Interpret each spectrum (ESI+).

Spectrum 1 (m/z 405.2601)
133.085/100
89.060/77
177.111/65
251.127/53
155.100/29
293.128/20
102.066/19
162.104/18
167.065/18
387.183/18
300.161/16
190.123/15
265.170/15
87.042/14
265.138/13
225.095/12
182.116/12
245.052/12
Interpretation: Ion formula probably C22H38NaO5+. This scan alone may not settle the call. Elutes at 3.5 min.

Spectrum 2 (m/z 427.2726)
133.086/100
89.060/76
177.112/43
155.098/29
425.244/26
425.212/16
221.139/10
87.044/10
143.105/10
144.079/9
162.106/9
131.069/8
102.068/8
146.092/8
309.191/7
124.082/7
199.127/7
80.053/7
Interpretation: Ion formula probably C20H43O7S+. This scan alone may not settle the call. Estimated probability 0.79. Elutes at 3.5 min.
Possible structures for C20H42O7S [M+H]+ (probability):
2-[2-(2-tetradecoxyethoxy)ethoxy]ethyl hydrogen sulfate, CCCCCCCCCCCCCCOCCOCCOCCOS(=O)(=O)O 0.22
OCCOCCOCCOCCOCCOCCOCCCCCCCCS 0.03
none of these 0.75
Peak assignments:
309.191: C14H29O7+
177.112: C8H17O4+
133.086: C6H13O3+
89.060: C4H9O2+
87.044: C4H7O2+

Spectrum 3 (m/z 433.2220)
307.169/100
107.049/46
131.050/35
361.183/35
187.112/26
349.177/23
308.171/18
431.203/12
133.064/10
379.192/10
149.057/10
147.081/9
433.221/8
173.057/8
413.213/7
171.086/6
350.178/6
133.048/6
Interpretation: Likely formula C24H32O7 ([M+H]+, ion C24H33O7+). This scan alone may not settle the call. Estimated probability 0.77. Elutes at 3.5 min.
Peak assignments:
433.221: C24H33O7+ precursor
307.169: C21H23O2+
147.081: C10H11O+
133.064: C9H9O+
133.048: C5H9O4+
131.050: C9H7O+
107.049: C7H7O+

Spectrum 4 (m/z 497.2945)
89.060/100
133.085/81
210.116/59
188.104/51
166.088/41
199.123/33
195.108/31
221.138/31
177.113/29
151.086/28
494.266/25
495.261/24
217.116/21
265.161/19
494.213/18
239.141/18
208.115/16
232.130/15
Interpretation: Ion formula probably C23H45O11+. This scan alone may not settle the call. Elutes at 3.5 min.

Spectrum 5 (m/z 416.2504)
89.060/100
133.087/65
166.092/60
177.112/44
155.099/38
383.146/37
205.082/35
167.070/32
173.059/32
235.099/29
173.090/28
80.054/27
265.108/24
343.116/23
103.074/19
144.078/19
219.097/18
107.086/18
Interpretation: By mass alone: 167.070 C9H11O3+, 107.086 C8H11+, 89.060 C4H9O2+. Elutes at 3.5 min.

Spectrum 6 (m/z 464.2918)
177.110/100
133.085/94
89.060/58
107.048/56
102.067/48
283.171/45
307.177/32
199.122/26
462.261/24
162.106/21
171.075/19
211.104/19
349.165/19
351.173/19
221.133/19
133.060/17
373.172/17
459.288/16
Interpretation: By mass alone: 171.075 C7H11N2O3+, 89.060 C4H9O2+. Elutes at 3.5 min.

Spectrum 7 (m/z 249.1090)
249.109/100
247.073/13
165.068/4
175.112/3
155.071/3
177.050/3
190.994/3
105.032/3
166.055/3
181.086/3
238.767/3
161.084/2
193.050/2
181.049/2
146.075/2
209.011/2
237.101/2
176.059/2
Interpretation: Ion formula probably C12H18NaO4+. This scan alone may not settle the call. Elutes at 3.5 min.

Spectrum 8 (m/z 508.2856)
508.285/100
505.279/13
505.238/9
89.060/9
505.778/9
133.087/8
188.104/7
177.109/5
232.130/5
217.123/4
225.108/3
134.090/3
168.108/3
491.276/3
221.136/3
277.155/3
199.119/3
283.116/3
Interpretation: Ion formula probably C25H43NNaO8+. This ion alone may not settle the call. Elutes at 3.5 min.
